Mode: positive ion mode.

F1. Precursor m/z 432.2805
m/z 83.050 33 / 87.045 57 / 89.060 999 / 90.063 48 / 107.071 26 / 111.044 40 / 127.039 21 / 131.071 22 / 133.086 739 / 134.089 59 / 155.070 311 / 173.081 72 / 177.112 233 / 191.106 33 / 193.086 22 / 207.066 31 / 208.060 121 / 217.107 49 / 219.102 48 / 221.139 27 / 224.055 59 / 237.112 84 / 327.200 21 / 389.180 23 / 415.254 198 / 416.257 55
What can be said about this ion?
Likely Nonaethylene glycol, OCCOCCOCCOCCOCCOCCOCCOCCOCCO (C18H38O10, [M+NH4]+). Class: Organooxygen compounds. Confidence 0.84. tR 2.2 min.
Structure candidates for C18H38O10 [M+NH4]+, most likely first: 84% Nonaethylene glycol, OCCOCCOCCOCCOCCOCCOCCOCCOCCO | 16% other
Peaks: 87.045 C4H7O2+ | 89.060 C4H9O2+ | 133.086 C6H13O3+ | 155.070 C8H11O3+ | 173.081 C8H13O4+ | 177.112 C8H17O4+ | 217.107 C10H17O5+ | 219.102 C13H15O3+ | 237.112 C13H17O4+ | 415.254 C18H39O10+ (loss of NH3)

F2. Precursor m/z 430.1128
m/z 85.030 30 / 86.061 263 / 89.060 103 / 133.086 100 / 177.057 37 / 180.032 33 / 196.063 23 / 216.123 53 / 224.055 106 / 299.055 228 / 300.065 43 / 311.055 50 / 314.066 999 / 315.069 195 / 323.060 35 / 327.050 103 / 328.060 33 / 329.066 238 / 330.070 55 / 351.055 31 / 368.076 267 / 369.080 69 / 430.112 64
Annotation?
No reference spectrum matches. Formula candidates: C22H21FNO5S+ 0.30. Small ions: 89.060 C4H9O2+, 86.061 C4H8NO+. tR 2.2 min.

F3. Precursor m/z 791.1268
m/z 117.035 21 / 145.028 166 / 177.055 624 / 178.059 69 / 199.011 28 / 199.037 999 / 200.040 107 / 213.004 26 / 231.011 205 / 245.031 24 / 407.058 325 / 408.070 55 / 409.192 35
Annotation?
Tentative composition C32H32NaO22+. Confidence 0.80. tR 2.1 min.
Structure candidates for C16H16O11 [2M+Na]+, most likely first: 30% 2-Feruloylhydroxycitric acid, COc1cc(C=CC(=O)OC(C(=O)O)C(O)(CC(=O)O)C(=O)O)ccc1O | 70% other
Peaks: 145.028 C9H5O2+ | 177.055 C10H9O3+ | 199.037 C10H8NaO3+ | 231.011 C6H8NaO8+ | 407.058 C16H16NaO11+

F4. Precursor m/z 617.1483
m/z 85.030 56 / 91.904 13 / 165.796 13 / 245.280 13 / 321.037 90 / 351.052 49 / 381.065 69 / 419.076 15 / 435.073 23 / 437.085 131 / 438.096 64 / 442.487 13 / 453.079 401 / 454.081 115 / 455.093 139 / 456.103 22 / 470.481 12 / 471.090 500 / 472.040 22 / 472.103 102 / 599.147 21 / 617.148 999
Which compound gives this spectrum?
[M+Na]+ of C27H30O15; probably 2''-O-rhamnosylisoorietin, CC1OC(OC2C(c3c(O)cc4oc(-c5ccc(O)c(O)c5)cc(=O)c4c3O)OC(CO)C(O)C2O)C(O)C(O)C1O or a near isomer. Confidence 0.85. tR 2.3 min.
Structure candidates for C27H30O15 [M+Na]+, most likely first: 25% 2''-O-rhamnosylisoorietin, CC1OC(OC2C(c3c(O)cc4oc(-c5ccc(O)c(O)c5)cc(=O)c4c3O)OC(CO)C(O)C2O)C(O)C(O)C1O | 6% Orientin 2''-O-rhamnoside, CC1OC(OC2C(c3c(O)cc(O)c4c(=O)cc(-c5ccc(O)c(O)c5)oc34)OC(CO)C(O)C2O)C(O)C(O)C1O | 3% CC1OC(OC2C(c3c(O)cc(O)c4c(=O)c(O)c(-c5ccc(O)cc5)oc34)OC(CO)C(O)C2O)C(O)C(O)C1O | 66% other
Peaks: 321.037 C16H10NaO6+ | 351.052 C10H16NaO12+ | 381.065 C11H18NaO13+ | 435.073 C14H20NaO14+ | 437.085 C21H18NaO9+ | 453.079 C21H18NaO10+ | 471.090 C21H20NaO11+ | 617.148 C27H30NaO15+ precursor

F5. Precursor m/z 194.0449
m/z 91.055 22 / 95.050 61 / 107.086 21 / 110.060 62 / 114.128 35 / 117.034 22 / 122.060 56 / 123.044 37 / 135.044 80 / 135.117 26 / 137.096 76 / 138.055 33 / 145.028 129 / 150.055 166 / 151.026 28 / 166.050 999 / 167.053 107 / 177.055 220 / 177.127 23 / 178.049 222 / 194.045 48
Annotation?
Ion formula C9H8NO4+; adduct and structure open. Confidence 1.00. tR 2.3 min.
Structure candidates, most likely first: 30% DIMBOA, COc1ccc2c(c1)OC(O)C(=O)N2O as [M+H-H2O]+ | 5% 6-methoxy-2-oxo-1,3-benzoxazole-3-carbaldehyde, COc1ccc2c(c1)oc(=O)n2C=O as [M+H]+ | 65% other
Peaks: 95.050 C6H7O+ (loss of C3HNO3) | 110.060 C6H8NO+ (loss of C3O3) | 122.060 C7H8NO+ (loss of C2O3) | 135.044 C8H7O2+ (loss of CHNO2) | 150.055 C8H8NO2+ (loss of CO2) | 166.050 C8H8NO3+ (loss of CO) | 194.045 C9H8NO4+ precursor

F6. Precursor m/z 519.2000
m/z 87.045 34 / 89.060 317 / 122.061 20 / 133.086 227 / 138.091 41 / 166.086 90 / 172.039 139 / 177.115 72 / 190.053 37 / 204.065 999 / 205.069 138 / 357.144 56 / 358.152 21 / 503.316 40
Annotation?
Tentative composition C25H31N2O10+. Another ion of the same compound would help confirm this. Confidence 0.56. tR 2.2 min.
Peaks: 89.060 C4H9O2+ | 133.086 C6H13O3+ | 138.091 C8H12NO+ | 166.086 C9H12NO2+ | 172.039 C10H6NO2+ | 204.065 C11H10NO3+ | 357.144 C19H21N2O5+

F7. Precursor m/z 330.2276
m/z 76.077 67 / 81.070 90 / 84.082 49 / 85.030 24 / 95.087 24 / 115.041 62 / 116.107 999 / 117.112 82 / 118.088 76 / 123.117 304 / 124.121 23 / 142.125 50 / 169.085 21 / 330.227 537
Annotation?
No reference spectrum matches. Formula candidates: C17H32NO5+ 0.52. Top candidate: [M+H]+ of C17H31NO5. Assuming C17H32NO5+: peaks explained: 123.117 C9H15+, 116.107 C6H14NO+, 81.070 C6H9+. tR 2.2 min.

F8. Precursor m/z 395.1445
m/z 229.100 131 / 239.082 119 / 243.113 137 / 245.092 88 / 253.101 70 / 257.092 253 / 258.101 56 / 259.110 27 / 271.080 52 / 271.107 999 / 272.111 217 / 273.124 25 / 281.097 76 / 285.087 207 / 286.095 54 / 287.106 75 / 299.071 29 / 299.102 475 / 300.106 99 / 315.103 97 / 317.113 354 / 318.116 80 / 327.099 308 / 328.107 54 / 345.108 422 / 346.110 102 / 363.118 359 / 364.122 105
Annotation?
Ion C18H23N2O8+, likely [M+H]+ of C18H22N2O8; structure open. Confidence 0.77. tR 2.3 min.
Peaks: 243.113 C14H15N2O2+ | 245.092 C13H13N2O3+ | 257.092 C14H13N2O3+ | 271.107 C15H15N2O3+ | 285.087 C15H13N2O4+ | 299.102 C16H15N2O4+ (loss of C2H8O4) | 317.113 C16H17N2O5+ (loss of C2H6O3) | 327.099 C17H15N2O5+ (loss of CH8O3) | 345.108 C17H17N2O6+ (loss of CH6O2) | 363.118 C17H19N2O7+ (loss of CH4O)

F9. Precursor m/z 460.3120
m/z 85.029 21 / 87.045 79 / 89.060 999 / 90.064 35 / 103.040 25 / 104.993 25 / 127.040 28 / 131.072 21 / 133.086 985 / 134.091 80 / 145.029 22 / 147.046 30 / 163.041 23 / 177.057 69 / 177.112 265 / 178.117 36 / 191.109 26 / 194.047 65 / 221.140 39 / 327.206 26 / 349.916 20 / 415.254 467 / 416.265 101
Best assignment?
Tentatively PEG-10EO, CCOCCOCCOCCOCCOCCOCCOCCOCCOCCO (C20H42O10, [M+NH4]+). Class: Organooxygen compounds. Confidence 0.54. tR 2.1 min.
Structure candidates for C20H42O10 [M+NH4]+, most likely first: 54% PEG-10EO, CCOCCOCCOCCOCCOCCOCCOCCOCCOCCO | 46% other
Peaks: 89.060 C4H9O2+ | 133.086 C6H13O3+ | 177.112 C8H17O4+ | 415.254 C18H39O10+ (loss of C2H7N)

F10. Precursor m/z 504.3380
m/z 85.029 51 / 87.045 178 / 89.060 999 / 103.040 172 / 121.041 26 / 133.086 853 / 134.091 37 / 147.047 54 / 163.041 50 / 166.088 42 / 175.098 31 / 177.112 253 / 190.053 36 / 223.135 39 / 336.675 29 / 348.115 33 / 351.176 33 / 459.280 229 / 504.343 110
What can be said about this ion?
Tentatively CCOCCOCCOCCOCCOCCOCCOCCOCCOCCOCCO (C22H46O11, [M+NH4]+). Class: Organooxygen compounds. Confidence 0.62. tR 2.3 min.
Structure candidates for C22H46O11 [M+NH4]+, most likely first: 62% CCOCCOCCOCCOCCOCCOCCOCCOCCOCCOCCO | 3% OCCOCCOCCOCCOCCCCOCCOCCOCCOCCOCCO | 35% other
Peaks: 85.029 C4H5O2+ | 89.060 C4H9O2+ | 133.086 C6H13O3+ | 177.112 C8H17O4+ | 459.280 C20H43O11+ (loss of C2H7N) | 504.343 C22H50NO11+ precursor

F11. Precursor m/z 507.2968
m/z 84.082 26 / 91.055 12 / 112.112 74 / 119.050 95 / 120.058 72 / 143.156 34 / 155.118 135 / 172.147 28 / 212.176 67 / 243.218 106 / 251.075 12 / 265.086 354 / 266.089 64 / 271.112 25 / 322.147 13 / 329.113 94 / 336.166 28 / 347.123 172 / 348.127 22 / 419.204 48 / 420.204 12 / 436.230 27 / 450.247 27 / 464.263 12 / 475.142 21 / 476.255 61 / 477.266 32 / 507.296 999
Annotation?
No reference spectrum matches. Formula: undetermined. Losses from the precursor: CH5N to 476.255. Small ions: 112.112 C7H14N+. tR 2.2 min.

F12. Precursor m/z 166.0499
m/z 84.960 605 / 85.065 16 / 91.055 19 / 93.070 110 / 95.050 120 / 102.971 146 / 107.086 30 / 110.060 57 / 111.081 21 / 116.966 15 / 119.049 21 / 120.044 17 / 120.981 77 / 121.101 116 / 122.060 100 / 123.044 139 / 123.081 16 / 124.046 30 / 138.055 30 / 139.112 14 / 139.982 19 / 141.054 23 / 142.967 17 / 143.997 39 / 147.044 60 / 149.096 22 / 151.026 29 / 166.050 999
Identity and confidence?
Ion formula C8H8NO3+; adduct and structure open. May be an in-source fragment. tR 2.3 min.

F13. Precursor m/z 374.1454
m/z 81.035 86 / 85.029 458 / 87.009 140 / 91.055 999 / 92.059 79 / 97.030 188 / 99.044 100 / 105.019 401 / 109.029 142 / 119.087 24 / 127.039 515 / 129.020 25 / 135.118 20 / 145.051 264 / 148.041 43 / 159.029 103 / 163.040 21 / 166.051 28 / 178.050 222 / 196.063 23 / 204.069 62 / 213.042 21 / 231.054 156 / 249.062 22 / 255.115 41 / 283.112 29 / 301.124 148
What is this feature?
Tentative composition C16H24NO9+. Confidence 0.84. tR 2.2 min.
Peaks: 85.029 C4H5O2+ | 91.055 C7H7+ | 99.044 C5H7O2+ | 105.019 C3H5O4+ | 109.029 C6H5O2+ | 127.039 C6H7O3+ | 159.029 C6H7O5+ | 178.050 C9H8NO3+

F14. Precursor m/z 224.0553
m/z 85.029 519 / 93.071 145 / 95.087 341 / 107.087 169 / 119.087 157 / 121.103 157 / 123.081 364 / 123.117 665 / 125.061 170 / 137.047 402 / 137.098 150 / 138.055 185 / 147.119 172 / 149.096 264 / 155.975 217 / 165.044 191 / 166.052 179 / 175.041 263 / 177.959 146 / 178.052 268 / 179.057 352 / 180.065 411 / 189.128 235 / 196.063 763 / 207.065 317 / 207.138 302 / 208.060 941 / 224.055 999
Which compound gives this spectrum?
Ion formula C10H10NO5+; adduct and structure open. This scan alone may not settle the call. Some main peaks are unassigned, so the spectrum may be mixed. tR 2.1 min.

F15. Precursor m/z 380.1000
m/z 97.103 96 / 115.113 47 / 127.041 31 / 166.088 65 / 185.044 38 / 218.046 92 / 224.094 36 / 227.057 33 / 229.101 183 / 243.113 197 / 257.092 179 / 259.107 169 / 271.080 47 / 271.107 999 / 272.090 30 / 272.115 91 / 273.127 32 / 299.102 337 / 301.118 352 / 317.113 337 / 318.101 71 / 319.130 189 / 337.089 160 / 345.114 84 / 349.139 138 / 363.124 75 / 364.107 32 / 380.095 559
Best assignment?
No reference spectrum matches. Formula candidates: C16H19N3O6P+ 0.15. tR 2.1 min.

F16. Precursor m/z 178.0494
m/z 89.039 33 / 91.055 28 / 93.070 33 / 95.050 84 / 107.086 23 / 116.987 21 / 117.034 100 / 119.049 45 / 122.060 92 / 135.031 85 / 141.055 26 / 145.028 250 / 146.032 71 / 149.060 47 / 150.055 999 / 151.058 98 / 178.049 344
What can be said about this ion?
Ion C9H8NO3+, likely [M+H]+ of C9H7NO3; structure open. Confidence 0.80. tR 2.3 min.
Structure candidates for C9H7NO3 [M+H]+, most likely first: 18% 5-Methoxyisatin, COc1ccc2c(c1)C(=O)C(=O)N2 | 82% other
Peaks: 95.050 C6H7O+ (loss of C3HNO2) | 117.034 C8H5O+ (loss of CH3NO2) | 119.049 C8H7O+ (loss of CHNO2) | 122.060 C7H8NO+ (loss of C2O2) | 150.055 C8H8NO2+ (loss of CO) | 178.049 C9H8NO3+ precursor

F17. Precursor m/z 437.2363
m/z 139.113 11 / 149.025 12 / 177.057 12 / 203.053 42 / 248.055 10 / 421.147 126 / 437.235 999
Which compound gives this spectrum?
Ion formula C18H38NaO10+; adduct and structure open. Another ion of the same compound would help confirm this. tR 2.1 min.

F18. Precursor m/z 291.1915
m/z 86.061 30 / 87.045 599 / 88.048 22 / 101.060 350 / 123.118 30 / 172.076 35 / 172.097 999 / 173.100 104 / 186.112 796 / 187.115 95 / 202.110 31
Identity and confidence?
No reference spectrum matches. Formula candidates: C13H27N2O5+ 0.67. Top candidate: [M+H]+ of C13H26N2O5. Assuming C13H27N2O5+: fragments: 186.112 C9H16NO3+, 172.097 C8H14NO3+, 101.060 C5H9O2+, 87.045 C4H7O2+. tR 2.2 min.

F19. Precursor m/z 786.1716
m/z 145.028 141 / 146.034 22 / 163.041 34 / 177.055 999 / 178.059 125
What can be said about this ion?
Tentative composition C32H36NO22+. Another ion of the same compound would help confirm this. Confidence 0.66. tR 2.1 min.
Peaks: 145.028 C9H5O2+ | 177.055 C10H9O3+

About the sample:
Sample origin: Zea mays
Acquired on: Q-Exactive
Run details: method: Q-Exactive LC-MS/MS; health: infected
Title: 3D-Maize I
